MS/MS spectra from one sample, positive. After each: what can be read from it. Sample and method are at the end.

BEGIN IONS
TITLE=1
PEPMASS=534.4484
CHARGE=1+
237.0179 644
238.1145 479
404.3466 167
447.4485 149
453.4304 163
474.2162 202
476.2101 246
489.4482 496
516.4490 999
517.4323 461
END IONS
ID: Best ion formula, uncertain: C33H60NO4+. Much of the strong signal is not assigned to this ion. Eluted at 2475 s.

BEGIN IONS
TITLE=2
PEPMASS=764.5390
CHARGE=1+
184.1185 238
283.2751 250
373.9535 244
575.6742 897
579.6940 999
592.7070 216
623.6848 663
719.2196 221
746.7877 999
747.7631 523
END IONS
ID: Best ion formula, uncertain: C40H79NO10P+. Much of the strong signal is not assigned to this ion. Eluted at 2339 s.

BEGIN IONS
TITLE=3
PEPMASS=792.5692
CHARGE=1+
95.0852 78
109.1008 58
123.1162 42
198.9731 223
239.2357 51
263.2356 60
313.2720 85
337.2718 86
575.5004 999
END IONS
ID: Best ion formula, uncertain: C42H83NO10P+. Eluted at 2354 s.
Peak formulas, by exact mass: 95.0852 C7H11+ | 109.1008 C8H13+ | 123.1162 C9H15+ | 239.2357 C16H31O+ | 263.2356 C18H31O+ | 313.2720 C19H37O3+ | 337.2718 C21H37O3+ | 575.5004 C37H67O4+

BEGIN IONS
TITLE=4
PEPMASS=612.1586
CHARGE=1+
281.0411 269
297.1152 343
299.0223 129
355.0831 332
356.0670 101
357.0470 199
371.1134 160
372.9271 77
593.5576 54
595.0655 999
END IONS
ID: Reads as siloxane background ion. This scan alone may not settle the call. Eluted at 2342 s.

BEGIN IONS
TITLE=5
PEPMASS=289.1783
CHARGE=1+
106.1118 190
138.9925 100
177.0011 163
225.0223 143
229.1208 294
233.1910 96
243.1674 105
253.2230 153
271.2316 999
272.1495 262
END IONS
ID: Best ion formula, uncertain: C18H25O3+. This scan alone may not settle the call. Much of the strong signal is not assigned to this ion. Eluted at 2341 s.

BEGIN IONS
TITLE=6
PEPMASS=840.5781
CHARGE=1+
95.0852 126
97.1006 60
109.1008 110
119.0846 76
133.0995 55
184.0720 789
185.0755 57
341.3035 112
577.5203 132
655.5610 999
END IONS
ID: Fragments with one fitting formula: 119.0846 C9H11+, 109.1008 C8H13+, 97.1006 C7H13+, 95.0852 C7H11+. Eluted at 2602 s.

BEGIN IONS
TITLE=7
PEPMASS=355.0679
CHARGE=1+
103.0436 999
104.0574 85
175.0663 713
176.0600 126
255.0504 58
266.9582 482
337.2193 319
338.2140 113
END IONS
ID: Reads as siloxane background ion. This scan alone may not settle the call. Eluted at 2378 s.

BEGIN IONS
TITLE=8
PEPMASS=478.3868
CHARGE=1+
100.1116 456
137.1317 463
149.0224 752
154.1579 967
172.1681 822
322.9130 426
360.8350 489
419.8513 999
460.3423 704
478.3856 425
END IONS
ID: Best ion formula, uncertain: C29H52NO4+. This scan alone may not settle the call. Eluted at 2378 s.
Peak formulas, by exact mass: 100.1116 C6H14N+ | 137.1317 C10H17+ | 149.0224 C8H5O3+ | 154.1579 C10H20N+ | 172.1681 C10H22NO+ | 478.3856 C29H52NO4+ (precursor)

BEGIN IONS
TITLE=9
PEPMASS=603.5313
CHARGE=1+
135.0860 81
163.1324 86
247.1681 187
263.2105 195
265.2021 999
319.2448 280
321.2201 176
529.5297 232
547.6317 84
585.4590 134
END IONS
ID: Best ion formula, uncertain: C39H71O4+. Eluted at 2680 s.

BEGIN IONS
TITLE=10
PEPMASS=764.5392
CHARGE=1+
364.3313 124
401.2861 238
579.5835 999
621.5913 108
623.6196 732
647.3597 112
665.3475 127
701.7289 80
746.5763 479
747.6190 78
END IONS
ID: Probably PS 34:0, C40H78NO10P, as [M+H]+. Eluted at 2405 s.

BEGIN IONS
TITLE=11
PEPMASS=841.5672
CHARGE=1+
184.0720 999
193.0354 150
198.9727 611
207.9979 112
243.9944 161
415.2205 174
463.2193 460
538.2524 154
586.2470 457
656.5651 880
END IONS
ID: Unassigned. Eluted at 2390 s.

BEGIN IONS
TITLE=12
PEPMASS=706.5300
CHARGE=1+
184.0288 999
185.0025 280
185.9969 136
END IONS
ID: The ion is C38H77NO8P+. This scan alone may not settle the call. Eluted at 2568 s.

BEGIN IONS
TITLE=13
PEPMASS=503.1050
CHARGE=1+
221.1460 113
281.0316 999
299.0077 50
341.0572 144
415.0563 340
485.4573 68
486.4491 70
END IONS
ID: Reads as siloxane background ion. This scan alone may not settle the call. Eluted at 2364 s.

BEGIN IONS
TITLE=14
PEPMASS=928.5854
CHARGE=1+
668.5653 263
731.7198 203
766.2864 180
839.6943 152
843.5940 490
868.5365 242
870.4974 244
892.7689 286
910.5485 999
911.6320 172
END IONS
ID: Best ion formula, uncertain: C49H87NO13P+. Eluted at 2519 s.

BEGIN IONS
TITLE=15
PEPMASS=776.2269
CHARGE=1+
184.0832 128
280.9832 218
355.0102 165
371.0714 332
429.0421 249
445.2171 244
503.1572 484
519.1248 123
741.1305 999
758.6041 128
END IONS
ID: Reads as siloxane background ion. This scan alone may not settle the call. Eluted at 2398 s.

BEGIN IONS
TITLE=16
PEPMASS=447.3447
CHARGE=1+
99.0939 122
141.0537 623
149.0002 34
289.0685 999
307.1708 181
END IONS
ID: Best ion formula, uncertain: C28H47O4+. This scan alone may not settle the call. Much of the strong signal is not assigned to this ion. Eluted at 2351 s.

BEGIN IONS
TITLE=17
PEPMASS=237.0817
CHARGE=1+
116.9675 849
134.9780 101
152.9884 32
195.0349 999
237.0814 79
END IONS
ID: Likely calcium adduct ion: CaC8H21O3S+. Eluted at 2568 s.

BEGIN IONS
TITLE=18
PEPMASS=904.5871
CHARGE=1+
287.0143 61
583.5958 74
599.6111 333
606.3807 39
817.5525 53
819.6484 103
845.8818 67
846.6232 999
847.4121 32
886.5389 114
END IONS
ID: Best ion formula, uncertain: C47H87NO13P+. This scan alone may not settle the call. Much of the strong signal is not assigned to this ion. Eluted at 2514 s.

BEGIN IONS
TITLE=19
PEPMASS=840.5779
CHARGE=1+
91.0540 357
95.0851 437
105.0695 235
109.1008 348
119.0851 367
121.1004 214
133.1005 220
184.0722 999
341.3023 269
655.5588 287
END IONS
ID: Fragments with one fitting formula: 133.1005 C10H13+, 121.1004 C9H13+, 119.0851 C9H11+, 109.1008 C8H13+, 105.0695 C8H9+, 95.0851 C7H11+, 91.0540 C7H7+. Possible markers: 91.0540 (benzyl or tropylium). Eluted at 2543 s.

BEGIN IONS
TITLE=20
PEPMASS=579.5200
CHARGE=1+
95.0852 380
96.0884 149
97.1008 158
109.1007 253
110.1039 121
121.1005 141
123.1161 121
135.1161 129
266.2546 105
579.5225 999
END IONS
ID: Fragments with one fitting formula: 135.1161 C10H15+, 123.1161 C9H15+, 121.1005 C9H13+, 109.1007 C8H13+, 97.1008 C7H13+, 95.0852 C7H11+. Eluted at 2673 s.

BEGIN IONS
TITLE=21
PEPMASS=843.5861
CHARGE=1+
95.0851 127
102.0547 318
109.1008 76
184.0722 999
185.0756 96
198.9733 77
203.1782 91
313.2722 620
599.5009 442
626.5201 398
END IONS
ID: Fragments with one fitting formula: 109.1008 C8H13+, 102.0547 C4H8NO2+, 95.0851 C7H11+. Eluted at 2348 s.

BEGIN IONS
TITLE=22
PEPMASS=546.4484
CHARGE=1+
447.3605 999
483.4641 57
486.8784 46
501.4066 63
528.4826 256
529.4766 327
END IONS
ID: Best ion formula, uncertain: C34H60NO4+. Eluted at 2482 s.
Peak formulas, by exact mass: 447.3605 C32H47O+ loss of C2H13NO3

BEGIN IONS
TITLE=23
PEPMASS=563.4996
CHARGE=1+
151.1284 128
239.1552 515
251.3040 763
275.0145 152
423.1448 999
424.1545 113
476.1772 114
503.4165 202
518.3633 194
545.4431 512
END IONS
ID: The ion is C36H67O4+. This scan alone may not settle the call. Much of the strong signal is not assigned to this ion. Eluted at 2421 s.

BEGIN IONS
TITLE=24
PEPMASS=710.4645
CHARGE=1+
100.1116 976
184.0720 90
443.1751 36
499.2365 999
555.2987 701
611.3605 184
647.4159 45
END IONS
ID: Candidate ion formulas, none certain: C35H68NO13+ (score 0.57, explains 95%). If C35H68NO13+: fragments: 611.3605 C29H55O13+, 555.2987 C25H47O13+, 499.2365 C21H39O13+. Eluted at 2498 s.

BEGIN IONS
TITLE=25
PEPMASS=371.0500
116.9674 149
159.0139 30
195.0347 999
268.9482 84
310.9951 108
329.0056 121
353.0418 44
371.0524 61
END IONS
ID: Candidate ion formulas, none certain: C15H16FN2O4S2+ (score 0.36, explains 96%). Eluted at 2521 s.

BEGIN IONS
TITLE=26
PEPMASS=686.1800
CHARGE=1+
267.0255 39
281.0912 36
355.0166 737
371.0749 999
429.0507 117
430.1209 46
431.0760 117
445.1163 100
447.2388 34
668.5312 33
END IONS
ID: Reads as siloxane background ion. This scan alone may not settle the call. Eluted at 2496 s.

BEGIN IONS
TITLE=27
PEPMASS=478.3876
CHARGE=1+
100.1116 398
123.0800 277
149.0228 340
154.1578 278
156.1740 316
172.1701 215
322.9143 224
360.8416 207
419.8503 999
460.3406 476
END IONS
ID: Best ion formula, uncertain: C29H52NO4+. This scan alone may not settle the call. Eluted at 2511 s.

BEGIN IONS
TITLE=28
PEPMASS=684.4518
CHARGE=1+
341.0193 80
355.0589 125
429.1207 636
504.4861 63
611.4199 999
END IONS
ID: Reads as siloxane background ion. This scan alone may not settle the call. Eluted at 2576 s.

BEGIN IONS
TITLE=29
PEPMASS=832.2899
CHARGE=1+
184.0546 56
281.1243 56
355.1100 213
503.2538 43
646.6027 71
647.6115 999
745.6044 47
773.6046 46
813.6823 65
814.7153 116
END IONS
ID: Reads as siloxane background ion. This scan alone may not settle the call. Eluted at 2363 s.

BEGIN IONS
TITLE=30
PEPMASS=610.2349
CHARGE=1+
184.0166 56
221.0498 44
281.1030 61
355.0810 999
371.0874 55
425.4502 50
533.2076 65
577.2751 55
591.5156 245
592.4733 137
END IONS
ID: Reads as siloxane background ion. This scan alone may not settle the call. Eluted at 2465 s.

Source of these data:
Source: Mus musculus
Mass spectrometer: LTQ Orbitrap Velos
Preparation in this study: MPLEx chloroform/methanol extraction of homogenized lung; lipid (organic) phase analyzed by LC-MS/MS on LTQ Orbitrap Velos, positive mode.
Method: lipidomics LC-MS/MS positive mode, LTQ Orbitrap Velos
Material: lung
Time: 2 days
Title: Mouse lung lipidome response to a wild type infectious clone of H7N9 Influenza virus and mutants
Tags: omics, lipidomics, H7N9
Repository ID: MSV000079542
